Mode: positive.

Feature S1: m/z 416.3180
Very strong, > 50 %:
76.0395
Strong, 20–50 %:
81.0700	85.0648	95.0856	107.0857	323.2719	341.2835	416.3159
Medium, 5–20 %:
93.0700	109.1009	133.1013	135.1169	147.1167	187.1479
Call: Likely Glycolithocholic acid, CC(CCC(=O)NCC(=O)O)C1CCC2C3CCC4CC(O)CCC4(C)C3CCC12C (C26H43NO4, [M+H-H2O]+). Likely class: Steroids and steroid derivatives. RT 5.0 min.
Peak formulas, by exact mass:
- 416.3159: C26H42NO3+ (precursor)
- 341.2835: C24H37O+ (C2H5NO2 lost)
- 323.2719: C24H35+ (C2H7NO3 lost)
- 187.1479: C14H19+
- 147.1167: C11H15+
- 135.1169: C10H15+
- 133.1013: C10H13+
- 109.1009: C8H13+
- 107.0857: C8H11+
- 95.0856: C7H11+
- 93.0700: C7H9+
- 85.0648: C5H9O+
- 81.0700: C6H9+
- 76.0395: C2H6NO2+
Structure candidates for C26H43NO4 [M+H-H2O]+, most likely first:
- 81% Glycolithocholic acid, CC(CCC(=O)NCC(=O)O)C1CCC2C3CCC4CC(O)CCC4(C)C3CCC12C
- 19% something else

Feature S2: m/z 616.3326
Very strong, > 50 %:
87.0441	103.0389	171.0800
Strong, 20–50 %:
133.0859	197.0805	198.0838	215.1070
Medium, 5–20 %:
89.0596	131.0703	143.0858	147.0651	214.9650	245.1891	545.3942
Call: Ranked ion formulas (unconfirmed): C30H50NO12+ (score 0.62, explains 74%). Under C30H50NO12+: fragment formulas: 245.1891 C17H25O+, 215.1070 C14H15O2+, 197.0805 C10H13O4+, 171.0800 C12H11O+, 147.0651 C6H11O4+, 143.0858 C11H11+, 133.0859 C6H13O3+, 131.0703 C6H11O3+, 103.0389 C4H7O3+, 89.0596 C4H9O2+, 87.0441 C4H7O2+. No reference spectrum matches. RT 4.9 min.

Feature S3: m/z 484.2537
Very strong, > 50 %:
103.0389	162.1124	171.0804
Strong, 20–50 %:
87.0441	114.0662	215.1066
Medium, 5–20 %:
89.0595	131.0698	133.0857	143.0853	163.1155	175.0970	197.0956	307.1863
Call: Best ion formula, uncertain: C24H38NO9+. RT 4.8 min.
Peak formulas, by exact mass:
- 215.1066: C14H15O2+
- 197.0956: C14H13O+
- 175.0970: C8H15O4+
- 171.0804: C12H11O+
- 162.1124: C7H16NO3+
- 143.0853: C11H11+
- 133.0857: C6H13O3+
- 131.0698: C6H11O3+
- 103.0389: C4H7O3+
- 89.0595: C4H9O2+
- 87.0441: C4H7O2+
Structure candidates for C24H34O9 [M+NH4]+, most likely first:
- 10% T-2 TOXIN, CC(=O)OCC12CC(OC(=O)CC(C)C)C(C)=CC1OC1C(O)C(OC(C)=O)C2(C)C12CO2
- 90% something else

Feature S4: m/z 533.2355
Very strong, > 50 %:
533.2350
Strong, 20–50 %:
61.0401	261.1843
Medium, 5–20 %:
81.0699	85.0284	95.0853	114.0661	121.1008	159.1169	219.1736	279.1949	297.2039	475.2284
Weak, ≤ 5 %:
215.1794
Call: Best ion formula, uncertain: C26H38NaO10+. RT 4.8 min.
Peak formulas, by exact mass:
- 533.2350: C26H38NaO10+ (precursor)
- 475.2284: C24H36NaO8+ (C2H2O2 lost)
- 297.2039: C15H30NaO4+
- 279.1949: C17H27O3+
- 261.1843: C17H25O2+
- 219.1736: C15H23O+
- 215.1794: C16H23+
- 159.1169: C12H15+
- 121.1008: C9H13+
- 95.0853: C7H11+
- 85.0284: C4H5O2+
- 81.0699: C6H9+

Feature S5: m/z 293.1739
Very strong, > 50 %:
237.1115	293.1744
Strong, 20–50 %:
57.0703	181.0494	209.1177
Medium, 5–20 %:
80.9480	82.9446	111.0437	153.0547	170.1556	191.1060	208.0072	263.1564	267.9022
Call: Best ion formula, uncertain: C17H25O4+. The call may need more than this one scan. RT 6.4 min.
Peak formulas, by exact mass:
- 293.1744: C17H25O4+ (precursor)
- 237.1115: C13H17O4+ (C4H8 lost)
- 209.1177: C12H17O3+ (C5H8O lost)
- 191.1060: C12H15O2+
- 181.0494: C9H9O4+
- 153.0547: C8H9O3+
- 111.0437: C6H7O2+
- 57.0703: C4H9+

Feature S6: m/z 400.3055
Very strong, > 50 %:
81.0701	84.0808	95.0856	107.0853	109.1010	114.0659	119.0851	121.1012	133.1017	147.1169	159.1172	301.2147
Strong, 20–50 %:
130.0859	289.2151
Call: Best ion formula, uncertain: C22H42NO5+. RT 4.7 min.
Peak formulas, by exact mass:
- 301.2147: C20H29O2+ (C2H13NO3 lost)
- 289.2151: C19H29O2+
- 159.1172: C12H15+
- 147.1169: C11H15+
- 133.1017: C10H13+
- 121.1012: C9H13+
- 119.0851: C9H11+
- 109.1010: C8H13+
- 107.0853: C8H11+
- 95.0856: C7H11+
- 81.0701: C6H9+

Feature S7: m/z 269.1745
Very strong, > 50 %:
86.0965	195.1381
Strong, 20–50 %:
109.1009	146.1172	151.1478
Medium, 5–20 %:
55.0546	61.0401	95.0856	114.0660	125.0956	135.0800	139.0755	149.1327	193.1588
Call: Small ions: 151.1478 C11H19+, 149.1327 C11H17+, 139.0755 C8H11O2+, 109.1009 C8H13+, 95.0856 C7H11+, 86.0965 C5H12N+, 55.0546 C4H7+. Commonly read as 86.0965 (leucine or isoleucine immonium), though other structures fit. No formula scored well. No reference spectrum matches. RT 5.6 min.

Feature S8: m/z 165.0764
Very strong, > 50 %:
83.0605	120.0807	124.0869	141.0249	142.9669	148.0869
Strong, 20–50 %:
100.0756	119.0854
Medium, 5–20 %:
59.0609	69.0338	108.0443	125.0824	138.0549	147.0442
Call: Small ions: 138.0549 C7H8NO2+, 119.0854 C9H11+, 108.0443 C6H6NO+, 100.0756 C5H10NO+, 83.0605 C4H7N2+, 59.0609 C2H7N2+. No formula scored well. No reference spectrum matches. RT 6.7 min.

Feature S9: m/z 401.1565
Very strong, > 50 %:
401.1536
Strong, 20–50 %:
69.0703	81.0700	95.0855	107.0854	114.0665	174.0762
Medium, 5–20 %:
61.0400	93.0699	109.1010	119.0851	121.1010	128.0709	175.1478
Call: Small ions: 128.0709 C6H10NO2+, 121.1010 C9H13+, 119.0851 C9H11+, 109.1010 C8H13+, 107.0854 C8H11+, 95.0855 C7H11+, 93.0699 C7H9+, 81.0700 C6H9+, 69.0703 C5H9+. No formula scored well. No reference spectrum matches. RT 4.8 min.

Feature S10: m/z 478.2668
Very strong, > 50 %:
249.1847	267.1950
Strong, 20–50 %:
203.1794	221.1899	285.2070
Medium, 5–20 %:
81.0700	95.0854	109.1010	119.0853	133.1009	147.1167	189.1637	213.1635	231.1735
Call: Likely formula C22H36O10 ([M+NH4]+, ion C22H40NO10+). RT 4.9 min.
Peak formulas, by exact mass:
- 285.2070: C16H29O4+
- 267.1950: C16H27O3+
- 249.1847: C16H25O2+
- 231.1735: C16H23O+
- 221.1899: C15H25O+
- 213.1635: C16H21+
- 203.1794: C15H23+
- 189.1637: C14H21+
- 147.1167: C11H15+
- 133.1009: C10H13+
- 119.0853: C9H11+
- 109.1010: C8H13+
- 95.0854: C7H11+
- 81.0700: C6H9+

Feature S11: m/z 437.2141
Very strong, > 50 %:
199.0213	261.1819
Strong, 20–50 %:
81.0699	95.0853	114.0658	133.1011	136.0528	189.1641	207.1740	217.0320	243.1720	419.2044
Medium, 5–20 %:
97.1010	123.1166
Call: Mass differences fit H2O to 419.2044, C6H8O6 to 261.1819. Ranked ion formulas (unconfirmed): C21H34NaO8+ (score 0.64, explains 89%); C19H29N6O6+ (score 0.36, explains 95%). The first would be C21H34O8 as [M+Na]+. Under C21H34NaO8+: peaks explained: 419.2044 C21H32NaO7+, 261.1819 C15H26NaO2+, 243.1720 C15H24NaO+, 217.0320 C6H10NaO7+, 207.1740 C14H23O+, 199.0213 C6H8NaO6+, 189.1641 C14H21+, 133.1011 C10H13+, 123.1166 C9H15+, 97.1010 C7H13+, 95.0853 C7H11+, 81.0699 C6H9+. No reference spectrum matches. RT 4.7 min.

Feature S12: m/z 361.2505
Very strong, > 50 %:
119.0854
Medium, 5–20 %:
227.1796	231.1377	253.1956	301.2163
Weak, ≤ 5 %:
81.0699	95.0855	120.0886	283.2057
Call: Small ions: 119.0854 C9H11+. Ranked ion formulas (unconfirmed): C19H38O4P+ (score 0.09, explains 73%); C26H33O+ (score 0.08, explains 78%). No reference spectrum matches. RT 4.8 min.

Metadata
Organism: Homo sapiens
MS platform: Q Exactive
Study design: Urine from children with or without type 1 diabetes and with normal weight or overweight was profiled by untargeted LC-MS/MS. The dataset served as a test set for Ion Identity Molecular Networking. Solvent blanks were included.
Sample: material: urine; clinical group: type 1 diabetes, overweight; method: C18 RP-UHPLC, positive mode, Q Exactive
Data set: IIN - Seed Urine Data
Keywords: Urine, Diabetes, Human
